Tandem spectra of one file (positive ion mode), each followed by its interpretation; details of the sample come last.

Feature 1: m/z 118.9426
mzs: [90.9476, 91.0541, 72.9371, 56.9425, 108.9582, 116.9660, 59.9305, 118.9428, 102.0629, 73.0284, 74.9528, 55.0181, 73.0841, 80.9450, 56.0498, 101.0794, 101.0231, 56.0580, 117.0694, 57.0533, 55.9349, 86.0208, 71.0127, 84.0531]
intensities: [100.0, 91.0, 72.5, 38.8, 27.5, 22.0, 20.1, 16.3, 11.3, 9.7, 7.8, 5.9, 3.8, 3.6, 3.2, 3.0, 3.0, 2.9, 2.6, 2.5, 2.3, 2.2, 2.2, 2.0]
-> Reads as inorganic or metal-containing ion. Retention 2.3 min.

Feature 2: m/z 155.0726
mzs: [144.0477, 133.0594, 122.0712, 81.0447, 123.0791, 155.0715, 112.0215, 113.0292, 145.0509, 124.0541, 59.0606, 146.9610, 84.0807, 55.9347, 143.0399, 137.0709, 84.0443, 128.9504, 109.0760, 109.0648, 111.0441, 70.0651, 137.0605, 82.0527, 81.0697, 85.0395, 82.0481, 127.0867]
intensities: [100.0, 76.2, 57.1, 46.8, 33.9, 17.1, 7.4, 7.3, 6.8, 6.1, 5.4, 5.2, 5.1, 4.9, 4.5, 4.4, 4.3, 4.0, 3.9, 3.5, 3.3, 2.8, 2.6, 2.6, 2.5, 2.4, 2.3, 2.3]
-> Unassigned. Retention 2.4 min.

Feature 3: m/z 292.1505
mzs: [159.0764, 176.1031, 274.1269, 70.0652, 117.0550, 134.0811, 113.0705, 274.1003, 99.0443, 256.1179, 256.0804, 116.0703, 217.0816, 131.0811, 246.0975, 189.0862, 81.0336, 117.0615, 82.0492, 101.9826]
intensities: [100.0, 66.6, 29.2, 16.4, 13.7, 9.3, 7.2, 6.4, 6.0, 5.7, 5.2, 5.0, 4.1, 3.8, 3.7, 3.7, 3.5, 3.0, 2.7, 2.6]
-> Small ions: 159.0764 C6H11N2O3+, 134.0811 C5H12NO3+, 117.0550 C5H9O3+, 113.0705 C5H9N2O+, 99.0443 C5H7O2+, 70.0652 C4H8N+. Possible markers: 70.0652 (proline immonium). Formula candidates: C11H22N3O6+ (72% of fragment height). Retention 2.2 min.

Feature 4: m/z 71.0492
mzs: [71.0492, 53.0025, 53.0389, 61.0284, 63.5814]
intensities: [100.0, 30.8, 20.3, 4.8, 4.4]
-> Tentative composition C4H7O+. Retention 2.2 min.

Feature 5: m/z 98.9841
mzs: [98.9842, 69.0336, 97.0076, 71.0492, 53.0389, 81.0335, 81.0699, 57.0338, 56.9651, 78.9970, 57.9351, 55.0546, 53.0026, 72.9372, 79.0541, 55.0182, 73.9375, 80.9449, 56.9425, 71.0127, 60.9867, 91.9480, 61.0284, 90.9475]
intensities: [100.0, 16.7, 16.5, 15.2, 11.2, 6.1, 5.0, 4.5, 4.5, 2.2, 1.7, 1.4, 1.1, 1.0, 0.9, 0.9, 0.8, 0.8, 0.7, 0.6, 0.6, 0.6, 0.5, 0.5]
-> No confident match or formula. Retention 2.2 min.

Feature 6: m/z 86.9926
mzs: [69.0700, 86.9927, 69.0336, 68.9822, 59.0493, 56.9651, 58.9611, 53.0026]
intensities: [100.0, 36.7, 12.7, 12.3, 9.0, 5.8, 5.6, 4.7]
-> Precursor loses H2O to 68.9822. Retention 2.3 min.

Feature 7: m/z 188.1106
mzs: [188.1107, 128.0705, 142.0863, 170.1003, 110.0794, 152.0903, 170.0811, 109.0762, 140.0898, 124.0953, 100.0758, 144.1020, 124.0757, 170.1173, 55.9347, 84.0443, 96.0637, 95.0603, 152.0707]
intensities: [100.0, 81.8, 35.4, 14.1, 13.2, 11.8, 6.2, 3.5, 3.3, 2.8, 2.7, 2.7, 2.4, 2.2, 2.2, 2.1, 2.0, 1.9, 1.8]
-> Precursor loses H2O to 170.1003, 2 H2O to 152.0903. Retention 2.2 min.

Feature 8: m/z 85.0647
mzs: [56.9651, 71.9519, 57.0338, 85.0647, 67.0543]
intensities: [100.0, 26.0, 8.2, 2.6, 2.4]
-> Ion C5H9O+, likely [M+H]+ of C5H8O; structure open. Much of the strong signal is not assigned to this ion. Retention 2.2 min.

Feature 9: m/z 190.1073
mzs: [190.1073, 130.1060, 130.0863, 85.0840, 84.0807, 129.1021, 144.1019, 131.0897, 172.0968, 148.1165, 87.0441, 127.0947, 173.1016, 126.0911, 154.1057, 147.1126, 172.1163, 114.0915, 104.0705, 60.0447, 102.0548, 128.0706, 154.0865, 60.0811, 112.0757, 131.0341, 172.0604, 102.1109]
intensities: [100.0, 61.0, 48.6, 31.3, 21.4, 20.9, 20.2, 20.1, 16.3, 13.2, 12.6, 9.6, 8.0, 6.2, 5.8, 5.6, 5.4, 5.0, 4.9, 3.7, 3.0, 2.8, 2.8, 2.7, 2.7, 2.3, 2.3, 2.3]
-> Ion formula C8H16NO4+; adduct and structure open. Retention 2.2 min.

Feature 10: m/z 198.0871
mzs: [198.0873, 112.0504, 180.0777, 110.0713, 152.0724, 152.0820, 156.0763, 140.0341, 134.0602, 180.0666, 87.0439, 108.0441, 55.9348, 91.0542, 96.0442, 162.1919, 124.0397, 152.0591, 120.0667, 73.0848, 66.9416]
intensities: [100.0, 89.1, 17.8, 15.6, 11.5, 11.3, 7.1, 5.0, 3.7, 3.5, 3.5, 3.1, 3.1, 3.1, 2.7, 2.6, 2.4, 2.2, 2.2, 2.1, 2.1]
annotation: ["C8H12N3O3+ precursor", "C4H6N3O+", "C8H10N3O2+", "C5H8N3+", null, "C7H10N3O+", "C6H10N3O2+", "C6H6NO3+", null, null, null, null, null, null, null, null, null, null, null, null, null]
-> [M+H]+ of C8H11N3O3; best candidate, uncertain: N-Acetylhistidine, CC(=O)NC(Cc1cnc[nH]1)C(=O)O. Retention 2.1 min.
Ranked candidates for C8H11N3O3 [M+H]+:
- N-Acetylhistidine, CC(=O)NC(Cc1cnc[nH]1)C(=O)O, p=0.52
- something else, p=0.48

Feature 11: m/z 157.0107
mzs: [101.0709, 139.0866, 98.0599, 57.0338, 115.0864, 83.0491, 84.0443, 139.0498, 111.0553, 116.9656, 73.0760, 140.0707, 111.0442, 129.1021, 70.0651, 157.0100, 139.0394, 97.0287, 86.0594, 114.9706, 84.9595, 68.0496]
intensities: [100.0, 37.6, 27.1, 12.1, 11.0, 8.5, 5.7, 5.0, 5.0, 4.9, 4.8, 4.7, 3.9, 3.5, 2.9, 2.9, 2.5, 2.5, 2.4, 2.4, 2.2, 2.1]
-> Tentative composition C4H6NaO5+. Another ion of the same compound would help confirm this. Retention 2.3 min.

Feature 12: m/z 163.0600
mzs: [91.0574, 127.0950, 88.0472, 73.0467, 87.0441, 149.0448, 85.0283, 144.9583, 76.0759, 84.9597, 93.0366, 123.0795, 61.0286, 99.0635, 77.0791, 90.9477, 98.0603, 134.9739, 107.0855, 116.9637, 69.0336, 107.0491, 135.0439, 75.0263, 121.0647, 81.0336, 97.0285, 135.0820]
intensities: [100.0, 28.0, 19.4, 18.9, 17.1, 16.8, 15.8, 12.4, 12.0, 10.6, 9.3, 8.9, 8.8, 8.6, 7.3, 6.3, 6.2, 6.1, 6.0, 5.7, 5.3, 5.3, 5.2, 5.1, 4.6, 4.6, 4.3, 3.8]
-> Tentative composition C6H11O5+. Retention 2.1 min.

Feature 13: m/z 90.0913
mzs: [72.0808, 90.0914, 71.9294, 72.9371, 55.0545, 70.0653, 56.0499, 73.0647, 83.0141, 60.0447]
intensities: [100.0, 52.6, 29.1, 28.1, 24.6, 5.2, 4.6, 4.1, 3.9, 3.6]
annotation: ["C4H10N+", "C4H12NO+ precursor", null, null, "C4H7+", null, "C3H6N+", "C4H9O+", null, null]
-> Ion C4H12NO+, likely [M+H]+ of C4H11NO; structure open. This scan alone may not settle the call. Retention 2.1 min.
Ranked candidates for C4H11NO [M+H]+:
- 4-Amino-1-butanol, NCCCCO, p=0.22
- 2-Amino-2-methylpropan-1-ol, CC(C)(N)CO, p=0.03
- something else, p=0.75

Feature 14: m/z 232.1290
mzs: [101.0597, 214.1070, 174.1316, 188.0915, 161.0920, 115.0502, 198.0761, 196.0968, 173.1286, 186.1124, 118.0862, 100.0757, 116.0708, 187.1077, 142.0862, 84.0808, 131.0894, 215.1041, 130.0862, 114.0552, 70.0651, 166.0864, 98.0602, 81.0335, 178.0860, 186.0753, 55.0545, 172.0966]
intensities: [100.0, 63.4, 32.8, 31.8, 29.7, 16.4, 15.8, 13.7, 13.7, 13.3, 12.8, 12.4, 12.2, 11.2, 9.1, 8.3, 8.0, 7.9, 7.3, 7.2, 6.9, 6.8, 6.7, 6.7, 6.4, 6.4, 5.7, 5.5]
annotation: ["C5H9O2+", null, null, "C8H14NO4+", "C6H13N2O3+", "C4H7N2O2+", null, null, "C8H17N2O2+", null, "C5H12NO2+", "C5H10NO+", "C5H10NO2+", "C8H15N2O3+", "C7H12NO2+", "C5H10N+", null, null, "C6H12NO2+", "C5H8NO2+", "C4H8N+", null, "C5H8NO+", "C5H5O+", null, "C8H12NO4+", "C4H7+", "C8H14NO3+"]
-> Ion C9H18N3O4+, likely [M+H]+ of C9H17N3O4; structure open. Retention 2.3 min.

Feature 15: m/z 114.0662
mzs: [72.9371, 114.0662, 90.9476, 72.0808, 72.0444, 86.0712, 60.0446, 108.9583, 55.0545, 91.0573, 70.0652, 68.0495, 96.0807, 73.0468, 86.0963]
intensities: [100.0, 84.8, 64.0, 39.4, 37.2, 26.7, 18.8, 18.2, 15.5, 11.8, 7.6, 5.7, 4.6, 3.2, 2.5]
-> Ion formula C4H8N3O+; adduct and structure open. This scan alone may not settle the call. Retention 2.3 min.

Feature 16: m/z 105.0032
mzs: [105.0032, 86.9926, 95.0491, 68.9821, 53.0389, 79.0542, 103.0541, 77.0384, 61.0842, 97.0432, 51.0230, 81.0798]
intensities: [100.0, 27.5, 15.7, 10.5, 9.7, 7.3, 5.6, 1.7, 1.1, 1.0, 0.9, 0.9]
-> Precursor loses H2O to 86.9926, 2 H2O to 68.9821. Retention 2.4 min.

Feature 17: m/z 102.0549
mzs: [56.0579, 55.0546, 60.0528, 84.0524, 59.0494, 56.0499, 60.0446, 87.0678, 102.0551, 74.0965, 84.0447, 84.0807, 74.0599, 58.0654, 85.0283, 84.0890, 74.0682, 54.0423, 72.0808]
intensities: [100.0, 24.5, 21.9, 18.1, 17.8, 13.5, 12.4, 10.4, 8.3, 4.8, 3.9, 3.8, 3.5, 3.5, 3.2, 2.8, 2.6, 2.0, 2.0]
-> Ion C4H8NO2+, likely [M+H]+ of C4H7NO2; structure open. Retention 2.2 min.

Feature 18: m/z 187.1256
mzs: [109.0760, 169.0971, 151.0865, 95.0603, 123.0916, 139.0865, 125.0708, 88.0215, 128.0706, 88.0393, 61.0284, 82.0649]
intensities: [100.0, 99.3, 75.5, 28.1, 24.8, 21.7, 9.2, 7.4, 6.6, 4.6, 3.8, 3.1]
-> No confident match or formula. Retention 2.2 min.

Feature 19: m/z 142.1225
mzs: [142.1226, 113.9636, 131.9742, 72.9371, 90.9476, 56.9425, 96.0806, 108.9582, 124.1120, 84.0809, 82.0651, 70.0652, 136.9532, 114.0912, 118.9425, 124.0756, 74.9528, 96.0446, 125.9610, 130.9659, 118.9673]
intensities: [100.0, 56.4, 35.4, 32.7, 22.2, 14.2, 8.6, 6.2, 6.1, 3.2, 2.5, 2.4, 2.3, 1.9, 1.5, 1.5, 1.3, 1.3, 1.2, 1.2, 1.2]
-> Reads as inorganic or metal-containing ion. Retention 2.3 min.

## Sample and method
Sample origin: Homo sapiens
Run details: extract: wet; method: LC-MS/MS positive, data-dependent MS2 setting IE1; material: stool; treatment: vegan diet
Project: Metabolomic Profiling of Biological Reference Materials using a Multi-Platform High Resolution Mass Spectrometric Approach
